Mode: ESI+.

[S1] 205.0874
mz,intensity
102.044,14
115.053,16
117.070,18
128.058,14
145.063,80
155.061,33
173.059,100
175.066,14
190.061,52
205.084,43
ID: Ion formula probably C12H13O3+. (p = 0.61). Elutes at 3.0 min.

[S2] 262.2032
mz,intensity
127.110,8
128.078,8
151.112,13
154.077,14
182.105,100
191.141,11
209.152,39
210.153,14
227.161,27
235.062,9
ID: Ion formula probably C13H28NO4+. This scan alone may not settle the call. Much of the strong signal is not assigned to this ion. Elutes at 2.9 min.

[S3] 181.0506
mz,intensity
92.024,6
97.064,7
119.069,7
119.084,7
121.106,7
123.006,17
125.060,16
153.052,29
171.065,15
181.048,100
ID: Ion formula probably C9H9O4+. This scan alone may not settle the call. (p = 0.88). Elutes at 2.8 min.
Possible structures (probability): Syringic acid, COc1cc(C(=O)O)cc(OC)c1O as [M+H-H2O]+ 0.08; COc1cc(C=O)cc2c1OCO2 as [M+H]+ 0.06; 6-hydroxy-4-methoxy-3H-1-benzofuran-2-one, COc1cc(O)cc2c1CC(=O)O2 as [M+H]+ 0.05; 5-hydroxy-7-methoxy-1-benzofuran-3-one, COc1cc(O)cc2c1OCC2=O as [M+H]+ 0.04; other 0.77

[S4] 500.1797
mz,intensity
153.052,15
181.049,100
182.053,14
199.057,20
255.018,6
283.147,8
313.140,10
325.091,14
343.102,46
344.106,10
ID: Likely formula C22H26O12 ([M+NH4]+, ion C22H30NO12+). (p = 0.80). Elutes at 2.8 min.
Possible structures for C22H26O12 [M+NH4]+ (probability): 4-Hydroxy-2-methoxyphenol 1-O-(6-O-syringoyl)glucoside, COc1cc(O)ccc1OC1OC(COC(=O)c2cc(OC)c(O)c(OC)c2)C(O)C(O)C1O 0.38; COc1cc(OC2OC(COC(=O)c3cc(OC)c(O)c(OC)c3)C(O)C(O)C2O)ccc1O 0.14; COc1ccc(OC2OC(COC(=O)c3cc(OC)c(O)c(OC)c3)C(O)C(O)C2O)c(O)c1 0.09; other 0.39

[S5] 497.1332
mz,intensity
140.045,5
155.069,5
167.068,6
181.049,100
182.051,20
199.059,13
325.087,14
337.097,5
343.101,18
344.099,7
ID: Ion formula probably C22H25O13+. This scan alone may not settle the call. (p = 0.51). Elutes at 2.9 min.

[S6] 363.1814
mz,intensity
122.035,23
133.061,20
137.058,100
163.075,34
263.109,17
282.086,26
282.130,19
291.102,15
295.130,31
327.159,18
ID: [M+H]+ of C20H26O6; a weak lead is Secoisolariciresinol, COc1cc(CC(CO)C(CO)Cc2ccc(O)c(OC)c2)ccc1O or something close to it. (p = 0.56). Elutes at 2.9 min.
Possible structures for C20H26O6 [M+H]+ (probability): Secoisolariciresinol, COc1cc(CC(CO)C(CO)Cc2ccc(O)c(OC)c2)ccc1O 0.26; COc1cc(CC(CO)C(CO)Cc2ccc(O)c(CO)c2)ccc1O 0.07; Tetrahydrodehydrodiconiferyl alcohol, COc1cc(CC(CO)c2cc(CCCO)cc(OC)c2O)ccc1O 0.05; Ligraminol E, COc1cc(CC(CO)Oc2ccc(CCCO)cc2OC)ccc1O 0.04; other 0.58

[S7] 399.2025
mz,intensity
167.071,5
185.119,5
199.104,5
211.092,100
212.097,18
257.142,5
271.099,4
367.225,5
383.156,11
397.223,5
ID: Ion formula probably C18H32NaO8+. This ion alone may not settle the call. (p = 0.79). Elutes at 3.1 min.

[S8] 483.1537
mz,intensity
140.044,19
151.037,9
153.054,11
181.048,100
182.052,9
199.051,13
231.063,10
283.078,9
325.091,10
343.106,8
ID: Ion formula probably C22H27O12+. This ion alone may not settle the call. (p = 0.55). Elutes at 2.8 min.

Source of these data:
Sample origin: Homo sapiens
Mass spectrometer: maXis
Preparation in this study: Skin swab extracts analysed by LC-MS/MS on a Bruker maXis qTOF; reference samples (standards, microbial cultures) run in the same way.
Material: skin swab
Dataset: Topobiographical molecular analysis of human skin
